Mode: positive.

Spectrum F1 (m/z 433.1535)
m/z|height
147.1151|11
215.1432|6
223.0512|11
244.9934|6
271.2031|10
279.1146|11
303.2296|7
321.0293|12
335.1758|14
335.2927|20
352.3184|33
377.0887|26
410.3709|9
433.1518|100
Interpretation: Losses from the precursor: H3PO4 to 335.1758. No formula scored well. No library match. RT 2.1 min.

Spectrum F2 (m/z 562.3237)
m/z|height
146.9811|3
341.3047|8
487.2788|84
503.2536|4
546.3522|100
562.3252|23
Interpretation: Tentative composition C26H54KNO7P+. This ion alone may not settle the call. RT 2.5 min.

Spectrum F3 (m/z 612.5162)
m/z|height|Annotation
219.1733|19|C15H23O+
279.2310|44|C18H31O2+
297.2410|22|C18H33O3+
315.2528|24|C18H35O4+
339.2190|23|
524.3683|19|
525.3724|20|
559.4682|37|C36H63O4+ (2 H2O + NH3 lost)
577.4799|100|C36H65O5+ (H2O + NH3 lost)
583.3875|24|
584.3853|27|
584.4709|70|
595.4896|62|C36H67O6+ (NH3 lost)
612.5204|20|precursor
Interpretation: C36H70NO6+; most likely C36H66O6 as [M+NH4]+. No structure assigned. RT 2.5 min.

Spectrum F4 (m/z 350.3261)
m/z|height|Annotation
89.0600|14|
133.0850|10|
151.0952|100|C6H15O4+
333.2980|9|C19H41O4+ (NH3 lost)
350.3279|6|precursor
Interpretation: [M+NH4]+ of C19H40O4; a weak lead is 2-[2-(2-tridecoxyethoxy)ethoxy]ethanol, CCCCCCCCCCCCCOCCOCCOCCO or something close to it. Likely class: Organooxygen compounds. RT 2.3 min.
Chance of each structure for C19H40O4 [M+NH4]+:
2-[2-(2-tridecoxyethoxy)ethoxy]ethanol, CCCCCCCCCCCCCOCCOCCOCCO (0.51)
not listed (0.49)

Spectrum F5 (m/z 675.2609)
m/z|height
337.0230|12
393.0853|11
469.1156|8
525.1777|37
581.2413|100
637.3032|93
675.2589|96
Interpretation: Tentative composition C33H50KO8P2+. This ion alone may not settle the call. RT 2.7 min.

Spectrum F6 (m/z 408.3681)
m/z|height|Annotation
89.0605|11|
133.0853|28|
149.0223|3|
151.0945|3|
177.1118|5|
195.1220|100|C8H19O5+
391.3412|31|C22H47O5+ (NH3 lost)
408.3678|22|precursor
Interpretation: [M+NH4]+ of C22H46O5; a weak lead is 2-[2-[2-(2-tetradecoxyethoxy)ethoxy]ethoxy]ethanol, CCCCCCCCCCCCCCOCCOCCOCCOCCO or something close to it. Likely class: Organooxygen compounds. RT 2.6 min.
Chance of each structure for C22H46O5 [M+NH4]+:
2-[2-[2-(2-tetradecoxyethoxy)ethoxy]ethoxy]ethanol, CCCCCCCCCCCCCCOCCOCCOCCOCCO (0.51)
not listed (0.49)

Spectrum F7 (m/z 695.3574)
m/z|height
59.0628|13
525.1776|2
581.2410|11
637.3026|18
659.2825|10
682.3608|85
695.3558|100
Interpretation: Tentative composition C35H57N2O8P2+. This ion alone may not settle the call. RT 2.8 min.

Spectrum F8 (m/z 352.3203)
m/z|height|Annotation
67.0555|8|C5H7+
81.0702|9|C6H9+
95.0857|10|C7H11+
121.0990|7|
123.1156|14|C9H15+
135.1153|10|C10H15+
137.1318|8|C10H17+
147.1130|7|
177.1492|7|
187.1108|7|
303.2301|21|
303.2469|10|
335.2924|56|C22H39O2+ (NH3 lost)
352.3193|100|precursor
Interpretation: Tentative composition C22H42NO2+. RT 2.1 min.

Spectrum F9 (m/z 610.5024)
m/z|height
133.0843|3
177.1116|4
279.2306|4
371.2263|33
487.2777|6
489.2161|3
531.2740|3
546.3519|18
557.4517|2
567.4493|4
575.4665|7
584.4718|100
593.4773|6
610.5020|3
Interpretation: C36H68NO6+; most likely C36H64O6 as [M+NH4]+. No structure assigned. Much of the strong signal is not assigned to this ion. RT 2.3 min.

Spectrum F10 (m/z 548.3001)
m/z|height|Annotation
119.0854|38|C9H11+
133.0645|10|C9H9O+
235.1466|3|
263.1268|15|C15H19O4+
307.1160|5|C16H19O6+
397.1994|15|C24H29O5+
411.1783|8|C24H27O6+
531.2702|100|C33H39O6+ (NH3 lost)
548.2985|23|precursor
Interpretation: C33H42NO6+; most likely C33H38O6 as [M+NH4]+. No structure assigned. RT 2.2 min.

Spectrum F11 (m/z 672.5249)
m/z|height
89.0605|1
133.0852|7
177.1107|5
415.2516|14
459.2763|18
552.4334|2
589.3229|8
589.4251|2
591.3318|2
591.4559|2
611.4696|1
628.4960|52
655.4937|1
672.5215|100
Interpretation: Tentative composition C34H74NO11+. RT 2.3 min.

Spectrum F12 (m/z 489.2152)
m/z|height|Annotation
147.0191|12|C5H8O3P+
165.0301|7|C5H10O4P+
175.0136|3|
239.1476|3|
241.0603|3|
321.0268|35|C11H15O7P2+
377.0889|79|C15H23O7P2+
433.1511|64|C19H31O7P2+ (C4H8 lost)
437.1451|2|
443.3315|100|
449.3593|2|
466.4070|9|
489.2126|46|precursor
Interpretation: Tentative composition C23H39O7P2+. This ion alone may not settle the call. RT 2.1 min.

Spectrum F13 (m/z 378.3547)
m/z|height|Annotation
89.0650|3|
125.0972|27|C8H13O+
149.0546|6|
151.0956|51|C6H15O4+
171.1395|5|
222.1281|5|
275.9807|2|
305.1526|4|
316.0844|9|
333.2392|15|
333.2723|2|
333.2832|7|
333.3309|9|
378.3600|100|precursor
Interpretation: Tentative composition C21H48NO4+. A better scan would help confirm this. RT 2.3 min.
Chance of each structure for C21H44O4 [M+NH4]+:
2-[2-(2-pentadecoxyethoxy)ethoxy]ethanol, CCCCCCCCCCCCCCCOCCOCCOCCO (0.26)
not listed (0.74)

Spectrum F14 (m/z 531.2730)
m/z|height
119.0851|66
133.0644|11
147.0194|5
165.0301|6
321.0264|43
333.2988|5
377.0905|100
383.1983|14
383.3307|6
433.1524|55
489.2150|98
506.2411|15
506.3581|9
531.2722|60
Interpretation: Tentative composition C33H39O6+. This ion alone may not settle the call. Much of the strong signal is not assigned to this ion. RT 2.3 min.

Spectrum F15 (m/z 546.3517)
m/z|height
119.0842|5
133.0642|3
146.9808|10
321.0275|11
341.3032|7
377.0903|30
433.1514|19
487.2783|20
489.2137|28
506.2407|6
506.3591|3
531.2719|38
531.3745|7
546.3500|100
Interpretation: Ion formula C26H54NNaO7P+; adduct and structure open. Much of the strong signal is not assigned to this ion. RT 2.3 min.

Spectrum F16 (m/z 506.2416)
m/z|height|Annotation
147.0200|7|C5H8O3P+
151.0953|21|C6H15O4+
165.0301|4|
175.0135|2|
321.0276|27|C11H15O7P2+
333.2984|8|
335.1769|4|
350.3237|5|
377.0903|91|C15H23O7P2+
383.1968|21|
383.3300|10|
433.1522|59|C19H31O7P2+ (C4H11N lost)
489.2158|100|C23H39O7P2+ (NH3 lost)
506.2433|19|precursor
Interpretation: C23H42NO7P2+; most likely C23H38O7P2 as [M+NH4]+. No structure assigned. RT 2.3 min.
Chance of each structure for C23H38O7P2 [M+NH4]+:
CC(C)(C)c1cc(C(C)(C)C)c(OP2OCC3(CO2)COP(=O)(O)OC3)c(C(C)(C)C)c1 (in silico) (0.18)
not listed (0.82)

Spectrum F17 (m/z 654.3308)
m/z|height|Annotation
337.0227|4|
393.0851|5|C15H23O8P2+
469.1151|3|
525.1782|19|C25H35O8P2+
553.2535|4|
581.2393|67|C29H43O8P2+ (C4H11N lost)
635.2654|2|
637.3007|100|C33H51O8P2+ (NH3 lost)
638.9503|4|
654.3273|32|precursor
Interpretation: Tentatively CC(C)(C)c1ccc(OP2(=O)OCC3(CO2)COP(=O)(Oc2ccc(C(C)(C)C)cc2C(C)(C)C)OC3)c(C(C)(C)C)c1 (C33H50O8P2, [M+NH4]+). RT 2.8 min.
Chance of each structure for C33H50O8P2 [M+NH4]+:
CC(C)(C)c1ccc(OP2(=O)OCC3(CO2)COP(=O)(Oc2ccc(C(C)(C)C)cc2C(C)(C)C)OC3)c(C(C)(C)C)c1 (0.63)
not listed (0.37)

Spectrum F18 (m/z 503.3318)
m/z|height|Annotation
133.0852|10|
151.0961|2|
177.1110|6|
195.1208|4|
239.1475|100|C10H23O6+
335.2923|3|
352.3199|4|
377.0913|7|
410.3664|2|
421.3510|39|C23H49O6+ (C2H3KO lost)
433.1537|27|
438.2981|4|
438.3765|66|
503.3325|22|precursor
Interpretation: C25H52KO7+; most likely C25H52O7 as [M+K]+. No structure assigned. This ion alone may not settle the call. RT 2.1 min.

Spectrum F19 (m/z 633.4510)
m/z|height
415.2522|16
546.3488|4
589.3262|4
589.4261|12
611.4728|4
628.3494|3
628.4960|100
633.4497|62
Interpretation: Tentative composition C32H66NaO10+. This ion alone may not settle the call. Much of the strong signal is not assigned to this ion. RT 2.4 min.

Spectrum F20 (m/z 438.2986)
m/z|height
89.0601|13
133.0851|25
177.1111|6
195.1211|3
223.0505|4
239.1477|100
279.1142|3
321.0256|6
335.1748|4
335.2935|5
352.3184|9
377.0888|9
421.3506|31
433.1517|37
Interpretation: Tentative composition C21H45NO6P+. RT 2.1 min.

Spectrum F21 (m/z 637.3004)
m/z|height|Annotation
337.0222|4|
393.0841|4|C15H23O8P2+
469.1145|2|C21H27O8P2+
525.1772|14|C25H35O8P2+
581.2400|48|C29H43O8P2+ (C4H8 lost)
637.3029|100|precursor
Interpretation: Tentative composition C33H51O8P2+. This ion alone may not settle the call. RT 2.5 min.

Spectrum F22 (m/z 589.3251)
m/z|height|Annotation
59.0628|21|
244.9948|1|
321.0261|3|
377.0896|8|
433.1514|31|
474.2643|6|C30H36NO4+
475.2686|2|
489.2134|4|
493.2069|1|
513.3605|2|
533.3369|15|C33H45N2O4+ (C2O2 lost)
534.2701|14|
534.3397|5|
589.3241|100|precursor
Interpretation: Tentative composition C35H45N2O6+. This ion alone may not settle the call. RT 2.1 min.

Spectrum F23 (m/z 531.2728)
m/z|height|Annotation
119.0852|100|C9H11+
133.0637|17|C9H9O+
135.0793|3|
151.0957|9|C6H15O4+
235.1456|3|
263.1259|9|C15H19O4+
282.2769|8|
307.1160|4|C16H19O6+
347.3147|3|
364.3416|2|
397.2003|10|C24H29O5+
411.1780|7|C24H27O6+
531.2720|85|precursor
Interpretation: Tentative composition C33H39O6+. This ion alone may not settle the call. RT 2.9 min.

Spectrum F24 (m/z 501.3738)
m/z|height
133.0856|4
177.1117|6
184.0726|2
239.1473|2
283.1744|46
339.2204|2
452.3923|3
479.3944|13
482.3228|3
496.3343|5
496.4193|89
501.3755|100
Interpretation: Tentative composition C26H54NaO7+. RT 2.5 min.

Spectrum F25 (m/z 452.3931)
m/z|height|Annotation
89.0603|14|
133.0854|76|
177.1106|7|
195.1225|9|C8H19O5+
239.1473|100|C10H23O6+
321.2118|7|
327.0848|4|
327.2262|62|
339.2195|69|
357.2310|11|
381.2291|7|
381.2675|22|
435.3663|35|C24H51O6+ (NH3 lost)
452.3939|68|precursor
Interpretation: Tentative composition C24H54NO6+. RT 2.5 min.
Chance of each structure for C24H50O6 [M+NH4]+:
CCCCCCCCCCCCCCOCCOCCOCCOCCOCCO (0.32)
not listed (0.68)

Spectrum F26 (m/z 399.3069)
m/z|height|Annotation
133.0858|2|
151.0963|1|
177.1112|2|
195.1216|39|C8H19O5+
377.0908|2|
377.3240|24|
394.3518|10|
399.3068|100|precursor
Interpretation: Tentative composition C21H44NaO5+. A better scan would help confirm this. RT 2.2 min.

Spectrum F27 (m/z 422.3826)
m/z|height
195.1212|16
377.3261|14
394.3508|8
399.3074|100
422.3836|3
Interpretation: Tentative composition C23H52NO5+. A better scan would help confirm this. Much of the strong signal is not assigned to this ion. RT 2.2 min.

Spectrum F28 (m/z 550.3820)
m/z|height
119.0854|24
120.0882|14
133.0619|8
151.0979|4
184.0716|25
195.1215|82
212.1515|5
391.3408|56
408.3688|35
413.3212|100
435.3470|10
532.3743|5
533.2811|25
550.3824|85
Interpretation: Ion formula C28H57NO7P+; adduct and structure open. A better scan would help confirm this. RT 2.6 min.

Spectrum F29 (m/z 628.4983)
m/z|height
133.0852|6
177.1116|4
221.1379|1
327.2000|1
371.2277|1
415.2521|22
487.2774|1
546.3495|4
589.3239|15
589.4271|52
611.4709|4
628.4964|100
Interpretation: Ion formula C32H70NO10+; adduct and structure open. RT 2.4 min.

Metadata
Run type: pooled QC
Project: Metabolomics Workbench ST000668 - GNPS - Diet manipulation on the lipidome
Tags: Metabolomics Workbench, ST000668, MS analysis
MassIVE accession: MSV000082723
